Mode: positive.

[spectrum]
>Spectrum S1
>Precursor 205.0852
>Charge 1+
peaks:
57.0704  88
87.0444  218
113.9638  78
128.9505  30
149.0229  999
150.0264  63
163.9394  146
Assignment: Composition C12H13O3+; not identified further. A better scan would help confirm this. Confidence 0.96. Eluted at 4.7 min.
Chance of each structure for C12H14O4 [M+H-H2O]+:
  Diethyl phthalate, CCOC(=O)c1ccccc1C(=O)OCC: 0.23
  Monobutyl phthalate, CCCCOC(=O)c1ccccc1C(=O)O: 0.09
  other: 0.68

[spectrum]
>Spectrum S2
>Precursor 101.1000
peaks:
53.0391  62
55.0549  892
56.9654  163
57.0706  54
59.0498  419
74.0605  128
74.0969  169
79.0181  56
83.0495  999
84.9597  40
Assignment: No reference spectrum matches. Formula: undetermined. Eluted at 4.7 min.

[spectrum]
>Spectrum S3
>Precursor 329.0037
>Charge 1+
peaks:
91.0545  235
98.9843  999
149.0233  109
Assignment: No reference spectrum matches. Candidate ion formulas, none certain: C12H10O9P+, score 0.46. Small ions: 91.0545 C7H7+. Eluted at 4.7 min.

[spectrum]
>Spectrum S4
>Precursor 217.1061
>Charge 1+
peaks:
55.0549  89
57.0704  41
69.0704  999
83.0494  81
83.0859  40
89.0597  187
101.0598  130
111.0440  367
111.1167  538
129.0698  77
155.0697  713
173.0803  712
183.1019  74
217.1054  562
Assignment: Likely formula C10H16O5 ([M+H]+, ion C10H17O5+). Confidence 0.88. Eluted at 4.7 min.
Chance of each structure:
  Lactone G (AA-DEG), O=C1CCCCC(=O)OCCOCCO1 as [M+H]+: 0.30
  bis(2-hydroxyethyl) hexanedioate, O=C(CCCCC(=O)OCCO)OCCO as [M+H-H2O]+: 0.10
  6-[2-(2-hydroxyethoxy)ethoxy]-6-oxohexanoic acid, O=C(O)CCCCC(=O)OCCOCCO as [M+H-H2O]+: 0.03
  other: 0.57

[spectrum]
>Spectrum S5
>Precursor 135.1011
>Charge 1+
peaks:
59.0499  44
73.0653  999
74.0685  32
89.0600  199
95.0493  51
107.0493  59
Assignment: Likely 2-(2-Ethoxyethoxy)ethanol, CCOCCOCCO (C6H14O3, [M+H]+). Confidence 0.80. Eluted at 4.7 min.
Chance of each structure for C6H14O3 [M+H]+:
  2-(2-Ethoxyethoxy)ethanol, CCOCCOCCO: 0.80
  other: 0.20

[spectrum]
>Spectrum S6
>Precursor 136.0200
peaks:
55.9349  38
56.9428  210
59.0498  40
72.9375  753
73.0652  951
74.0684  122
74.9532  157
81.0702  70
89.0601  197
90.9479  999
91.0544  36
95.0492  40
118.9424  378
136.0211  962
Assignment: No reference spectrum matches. Formula: undetermined. Eluted at 4.7 min.

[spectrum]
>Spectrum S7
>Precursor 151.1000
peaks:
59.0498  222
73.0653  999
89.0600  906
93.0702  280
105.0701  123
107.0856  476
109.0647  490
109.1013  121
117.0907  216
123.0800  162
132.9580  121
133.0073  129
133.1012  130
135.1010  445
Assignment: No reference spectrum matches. Formula: undetermined. Small ions: 107.0856 C8H11+, 105.0701 C8H9+, 93.0702 C7H9+. Eluted at 4.7 min.

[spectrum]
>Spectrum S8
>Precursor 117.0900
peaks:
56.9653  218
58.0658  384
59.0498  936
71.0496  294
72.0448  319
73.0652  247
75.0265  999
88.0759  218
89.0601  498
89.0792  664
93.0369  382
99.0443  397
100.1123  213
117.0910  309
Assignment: Composition C6H13O2+; not identified further. Some main peaks are unassigned, so the spectrum may be mixed. Eluted at 4.7 min.

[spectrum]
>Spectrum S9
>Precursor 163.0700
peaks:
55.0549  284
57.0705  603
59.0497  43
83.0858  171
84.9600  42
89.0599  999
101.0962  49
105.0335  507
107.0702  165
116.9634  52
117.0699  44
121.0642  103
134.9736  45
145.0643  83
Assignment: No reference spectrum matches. Formula: undetermined. Small ions: 107.0702 C4H11O3+, 89.0599 C4H9O2+. Eluted at 4.8 min.

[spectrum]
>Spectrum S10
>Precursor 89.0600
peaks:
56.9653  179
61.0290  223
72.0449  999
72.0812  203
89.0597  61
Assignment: Composition C4H9O2+; not identified further. A better scan would help confirm this. Some main peaks are unassigned, so the spectrum may be mixed. Eluted at 4.8 min.

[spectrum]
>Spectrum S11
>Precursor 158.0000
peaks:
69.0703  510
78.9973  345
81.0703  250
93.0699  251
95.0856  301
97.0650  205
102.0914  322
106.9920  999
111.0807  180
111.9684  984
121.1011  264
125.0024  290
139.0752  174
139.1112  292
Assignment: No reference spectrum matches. Formula: undetermined. Eluted at 4.8 min.

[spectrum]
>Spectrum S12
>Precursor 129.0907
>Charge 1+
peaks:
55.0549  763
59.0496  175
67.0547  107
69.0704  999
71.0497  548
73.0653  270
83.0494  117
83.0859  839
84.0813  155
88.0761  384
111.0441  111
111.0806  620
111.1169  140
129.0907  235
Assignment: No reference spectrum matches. Formula: undetermined. Precursor loses H2O to 111.0806, CH2O2 to 83.0859, C2H6O to 83.0494, C2H4O2 to 69.0704. Small ions: 83.0859 C6H11+, 69.0704 C5H9+, 55.0549 C4H7+. Eluted at 4.8 min.

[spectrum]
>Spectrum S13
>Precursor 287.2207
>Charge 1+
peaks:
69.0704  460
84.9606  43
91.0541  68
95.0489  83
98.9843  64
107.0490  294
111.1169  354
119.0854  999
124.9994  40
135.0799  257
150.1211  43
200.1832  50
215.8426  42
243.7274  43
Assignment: Likely 2,2,4-Trimethyl-1,3-pentadienol diisobutyrate, CC(C)C(=O)OCC(C)(C)C(OC(=O)C(C)C)C(C)C (C16H30O4, [M+H]+). Confidence 0.81. Eluted at 4.9 min.
Chance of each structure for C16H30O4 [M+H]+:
  2,2,4-Trimethyl-1,3-pentadienol diisobutyrate, CC(C)C(=O)OCC(C)(C)C(OC(=O)C(C)C)C(C)C: 0.81
  other: 0.19

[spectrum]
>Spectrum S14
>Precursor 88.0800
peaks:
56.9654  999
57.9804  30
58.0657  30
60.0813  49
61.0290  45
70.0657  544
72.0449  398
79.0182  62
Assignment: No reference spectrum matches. Formula: undetermined. Eluted at 4.9 min.

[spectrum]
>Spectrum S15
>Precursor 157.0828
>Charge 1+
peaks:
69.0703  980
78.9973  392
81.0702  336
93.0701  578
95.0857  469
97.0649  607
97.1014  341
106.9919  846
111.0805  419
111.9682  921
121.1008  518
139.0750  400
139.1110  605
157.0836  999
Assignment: Tentative composition C6H14NaO3+. Another ion of the same compound would help confirm this. Some main peaks are unassigned, so the spectrum may be mixed. Eluted at 4.9 min.

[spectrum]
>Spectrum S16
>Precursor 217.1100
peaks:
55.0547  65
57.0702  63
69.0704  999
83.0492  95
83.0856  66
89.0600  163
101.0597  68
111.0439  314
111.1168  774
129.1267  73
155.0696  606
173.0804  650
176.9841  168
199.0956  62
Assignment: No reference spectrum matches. Formula: undetermined. Small ions: 111.1168 C8H15+, 83.0856 C6H11+, 69.0704 C5H9+. Eluted at 4.9 min.

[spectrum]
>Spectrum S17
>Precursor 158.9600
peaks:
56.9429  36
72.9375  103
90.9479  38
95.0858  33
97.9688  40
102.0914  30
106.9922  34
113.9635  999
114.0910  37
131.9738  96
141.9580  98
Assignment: Likely inorganic or metal-containing ion. Confidence 0.80. Eluted at 4.9 min.

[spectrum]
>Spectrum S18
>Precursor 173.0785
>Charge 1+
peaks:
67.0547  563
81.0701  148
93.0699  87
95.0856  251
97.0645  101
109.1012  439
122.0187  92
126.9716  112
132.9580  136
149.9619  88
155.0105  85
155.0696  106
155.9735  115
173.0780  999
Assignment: Tentative composition C6H14NaO4+. This spectrum alone may not be enough to confirm it. Eluted at 4.9 min.

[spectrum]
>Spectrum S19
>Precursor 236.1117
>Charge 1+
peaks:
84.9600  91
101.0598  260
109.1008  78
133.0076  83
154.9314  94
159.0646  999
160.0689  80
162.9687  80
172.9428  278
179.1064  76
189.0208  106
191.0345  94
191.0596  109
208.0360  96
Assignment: [M+NH4]+ of C9H14O6; best candidate, uncertain: triacetin, CC(=O)OCC(COC(C)=O)OC(C)=O. Confidence 0.54. Eluted at 4.9 min.
Chance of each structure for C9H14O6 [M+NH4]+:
  triacetin, CC(=O)OCC(COC(C)=O)OC(C)=O: 0.54
  1,1-diacetyloxypropan-2-yl acetate, CC(=O)OC(C)C(OC(C)=O)OC(C)=O: 0.07
  other: 0.39

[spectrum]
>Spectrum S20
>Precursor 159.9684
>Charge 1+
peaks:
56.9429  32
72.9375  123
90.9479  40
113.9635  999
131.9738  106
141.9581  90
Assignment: Likely inorganic or metal-containing ion. Confidence 0.80. Eluted at 4.9 min.

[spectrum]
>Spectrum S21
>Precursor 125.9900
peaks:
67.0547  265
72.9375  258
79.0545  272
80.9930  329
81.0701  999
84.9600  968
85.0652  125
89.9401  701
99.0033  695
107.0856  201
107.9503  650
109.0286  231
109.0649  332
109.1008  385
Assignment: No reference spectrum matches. Formula: undetermined. Eluted at 5.0 min.

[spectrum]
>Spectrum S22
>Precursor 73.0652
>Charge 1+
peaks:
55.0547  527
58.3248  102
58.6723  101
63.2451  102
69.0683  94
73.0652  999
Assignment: Composition C4H9O+; not identified further. Confidence 1.00. Eluted at 5.0 min.
Chance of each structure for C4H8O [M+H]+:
  2-methylpropanal, CC(C)C=O: 0.14
  Butanone, CCC(C)=O: 0.07
  Butanal, CCCC=O: 0.04
  other: 0.75

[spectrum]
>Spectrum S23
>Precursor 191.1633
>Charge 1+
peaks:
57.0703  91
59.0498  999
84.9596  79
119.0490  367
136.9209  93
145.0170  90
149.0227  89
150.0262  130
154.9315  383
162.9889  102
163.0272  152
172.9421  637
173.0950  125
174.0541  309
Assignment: Tentative composition C10H23O3+. Some main peaks are unassigned, so the spectrum may be mixed. Eluted at 5.0 min.

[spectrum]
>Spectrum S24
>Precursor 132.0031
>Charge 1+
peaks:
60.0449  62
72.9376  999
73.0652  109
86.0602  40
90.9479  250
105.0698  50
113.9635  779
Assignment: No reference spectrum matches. Formula: undetermined. Eluted at 5.0 min.

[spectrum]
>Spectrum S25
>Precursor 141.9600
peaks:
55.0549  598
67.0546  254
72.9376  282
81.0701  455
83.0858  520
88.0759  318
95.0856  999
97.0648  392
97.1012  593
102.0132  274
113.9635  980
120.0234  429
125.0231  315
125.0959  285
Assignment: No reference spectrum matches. Formula: undetermined. Eluted at 5.0 min.

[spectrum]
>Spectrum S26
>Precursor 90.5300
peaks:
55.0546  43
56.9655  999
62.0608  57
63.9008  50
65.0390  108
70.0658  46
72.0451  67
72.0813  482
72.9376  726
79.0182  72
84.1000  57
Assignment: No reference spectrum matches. Formula: undetermined. Eluted at 5.0 min.

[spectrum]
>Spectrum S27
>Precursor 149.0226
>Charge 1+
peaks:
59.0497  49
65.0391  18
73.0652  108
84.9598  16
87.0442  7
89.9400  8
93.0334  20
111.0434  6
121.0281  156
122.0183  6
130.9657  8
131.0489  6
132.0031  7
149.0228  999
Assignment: Composition C8H5O3+; not identified further. A better scan would help confirm this. Confidence 0.97. Eluted at 5.0 min.

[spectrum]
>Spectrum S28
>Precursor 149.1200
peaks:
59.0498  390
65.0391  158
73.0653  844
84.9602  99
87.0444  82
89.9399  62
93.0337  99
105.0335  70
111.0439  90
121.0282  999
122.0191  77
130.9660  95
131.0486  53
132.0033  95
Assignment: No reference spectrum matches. Formula: undetermined. Eluted at 5.0 min.

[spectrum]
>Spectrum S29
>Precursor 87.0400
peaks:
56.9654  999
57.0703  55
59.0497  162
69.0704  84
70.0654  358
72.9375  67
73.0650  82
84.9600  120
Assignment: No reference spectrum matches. Formula: undetermined. Eluted at 5.0 min.

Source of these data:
Organisms in the study include: Bacteria, Fungi
Instrument: Q Exactive Plus
Material: building material coupon swab
Setting: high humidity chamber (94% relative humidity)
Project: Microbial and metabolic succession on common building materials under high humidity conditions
